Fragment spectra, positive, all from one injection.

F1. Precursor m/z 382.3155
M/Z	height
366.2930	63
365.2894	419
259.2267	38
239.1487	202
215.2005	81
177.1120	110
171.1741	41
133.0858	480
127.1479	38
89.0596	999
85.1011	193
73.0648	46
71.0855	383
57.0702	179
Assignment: [M+NH4]+ of C19H40O6; a weak lead is 3,6,9,12,15-Pentaoxatetracosan-1-ol, CCCCCCCCCOCCOCCOCCOCCOCCO or something close to it. Class: Organooxygen compounds. Retention 367 s.
Ranked candidates for C19H40O6 [M+NH4]+: 37% 3,6,9,12,15-Pentaoxatetracosan-1-ol, CCCCCCCCCOCCOCCOCCOCCOCCO; 7% CCC(C)CCCCCOCCOCCOCCOCCOCCO; 7% CCCCCCC(C)COCCOCCOCCOCCOCCO; 5% CCCC(C)CCCCOCCOCCOCCOCCOCCO; 5% CCCCCC(C)CCOCCOCCOCCOCCOCCO; 39% none of these
Peaks: 365.2894: C19H41O6+; 239.1487: C10H23O6+; 177.1120: C8H17O4+; 171.1741: C11H23O+; 133.0858: C6H13O3+; 89.0596: C4H9O2+; 85.1011: C6H13+; 73.0648: C4H9O+; 71.0855: C5H11+; 57.0702: C4H9+

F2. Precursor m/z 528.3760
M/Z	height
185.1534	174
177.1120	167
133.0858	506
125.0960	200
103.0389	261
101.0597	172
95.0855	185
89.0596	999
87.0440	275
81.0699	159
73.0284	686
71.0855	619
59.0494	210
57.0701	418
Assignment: Fragments with one fitting formula: 133.0858 C6H13O3+, 125.0960 C8H13O+, 103.0389 C4H7O3+, 101.0597 C5H9O2+, 95.0855 C7H11+, 89.0596 C4H9O2+, 87.0440 C4H7O2+, 81.0699 C6H9+, 73.0284 C3H5O2+, 71.0855 C5H11+, 59.0494 C3H7O+, 57.0701 C4H9+. Possible markers: 133.0858 (polyethylene glycol unit), 89.0596 (polyethylene glycol unit). No confident formula. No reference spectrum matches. Retention 380 s.

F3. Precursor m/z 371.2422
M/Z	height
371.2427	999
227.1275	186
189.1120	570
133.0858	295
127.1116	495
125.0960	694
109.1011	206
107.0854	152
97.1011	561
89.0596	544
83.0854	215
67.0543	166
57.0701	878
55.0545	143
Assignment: Tentative composition C20H35O6+. Retention 369 s.
Peaks: 371.2427: C20H35O6+ precursor; 227.1275: C12H19O4+; 189.1120: C9H17O4+; 133.0858: C6H13O3+; 127.1116: C8H15O+; 125.0960: C8H13O+; 109.1011: C8H13+; 107.0854: C8H11+; 97.1011: C7H13+; 89.0596: C4H9O2+; 83.0854: C6H11+; 67.0543: C5H7+; 57.0701: C4H9+; 55.0545: C4H7+

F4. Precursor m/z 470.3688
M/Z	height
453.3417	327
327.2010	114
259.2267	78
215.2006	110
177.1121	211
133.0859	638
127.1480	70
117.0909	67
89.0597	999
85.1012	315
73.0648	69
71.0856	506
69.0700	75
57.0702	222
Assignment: [M+NH4]+ of C23H48O8; a weak lead is CCCCCCCCCOCCOCCOCCOCCOCCOCCOCCO or something close to it. Retention 361 s.
Ranked candidates for C23H48O8 [M+NH4]+: 39% CCCCCCCCCOCCOCCOCCOCCOCCOCCOCCO; 61% none of these
Peaks: 453.3417: C23H49O8+; 327.2010: C14H31O8+; 215.2006: C13H27O2+; 177.1121: C8H17O4+; 133.0859: C6H13O3+; 127.1480: C9H19+; 117.0909: C6H13O2+; 89.0597: C4H9O2+; 85.1012: C6H13+; 73.0648: C4H9O+; 71.0856: C5H11+; 69.0700: C5H9+; 57.0702: C4H9+

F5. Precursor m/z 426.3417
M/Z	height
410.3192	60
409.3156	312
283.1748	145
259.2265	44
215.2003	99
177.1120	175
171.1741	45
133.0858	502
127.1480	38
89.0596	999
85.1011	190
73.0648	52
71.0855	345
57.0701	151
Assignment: [M+NH4]+ of C21H44O7; best candidate, uncertain: CCCCCCCCCOCCOCCOCCOCCOCCOCCO. Class: Organooxygen compounds. Retention 368 s.
Ranked candidates for C21H44O7 [M+NH4]+: 64% CCCCCCCCCOCCOCCOCCOCCOCCOCCO; 36% none of these
Peaks: 409.3156: C21H45O7+; 283.1748: C12H27O7+; 215.2003: C13H27O2+; 177.1120: C8H17O4+; 171.1741: C11H23O+; 133.0858: C6H13O3+; 89.0596: C4H9O2+; 85.1011: C6H13+; 73.0648: C4H9O+; 71.0855: C5H11+; 57.0701: C4H9+

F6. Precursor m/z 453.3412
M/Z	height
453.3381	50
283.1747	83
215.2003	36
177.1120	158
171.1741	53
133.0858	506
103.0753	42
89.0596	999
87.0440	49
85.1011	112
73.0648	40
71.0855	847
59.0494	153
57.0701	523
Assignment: [M+H]+ of C23H48O8; best candidate, uncertain: CCCCCCCCCOCCOCCOCCOCCOCCOCCOCCO. Class: Organooxygen compounds. Retention 366 s.
Ranked candidates for C23H48O8 [M+H]+: 54% CCCCCCCCCOCCOCCOCCOCCOCCOCCOCCO; 3% CC(C)CCCCCCOCCOCCOCCOCCOCCOCCOCCO (in silico); 43% none of these
Peaks: 453.3381: C23H49O8+ precursor; 283.1747: C12H27O7+; 177.1120: C8H17O4+; 171.1741: C11H23O+; 133.0858: C6H13O3+; 103.0753: C5H11O2+; 89.0596: C4H9O2+; 87.0440: C4H7O2+; 85.1011: C6H13+; 71.0855: C5H11+; 59.0494: C3H7O+; 57.0701: C4H9+

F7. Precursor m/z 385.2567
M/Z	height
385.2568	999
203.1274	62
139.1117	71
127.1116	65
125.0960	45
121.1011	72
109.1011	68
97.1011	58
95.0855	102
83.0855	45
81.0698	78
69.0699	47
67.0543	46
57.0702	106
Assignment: Tentative composition C21H37O6+. Another ion of the same compound would help confirm this. Retention 382 s.
Peaks: 385.2568: C21H37O6+ precursor; 203.1274: C10H19O4+; 139.1117: C9H15O+; 127.1116: C8H15O+; 125.0960: C8H13O+; 121.1011: C9H13+; 109.1011: C8H13+; 97.1011: C7H13+; 95.0855: C7H11+; 83.0855: C6H11+; 81.0698: C6H9+; 69.0699: C5H9+; 67.0543: C5H7+; 57.0702: C4H9+

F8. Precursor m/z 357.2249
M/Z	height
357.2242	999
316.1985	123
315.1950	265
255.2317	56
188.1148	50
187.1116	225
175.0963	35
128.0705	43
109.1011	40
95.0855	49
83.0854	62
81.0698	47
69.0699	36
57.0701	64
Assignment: Tentative composition C22H30NO3+. What was isolated is the M+1 isotope of that ion. Retention 375 s.

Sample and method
Source given for the study: built environment
Instrument: Q Exactive
Study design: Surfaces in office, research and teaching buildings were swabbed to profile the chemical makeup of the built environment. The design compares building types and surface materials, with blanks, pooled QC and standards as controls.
Method: C18 positive ESI Q Exactive Plus
Material: metal surface swab
Surface location: building_door_handle
Extract: 50% ethanol
Setting: office building
Study: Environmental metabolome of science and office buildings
Keywords: built environment
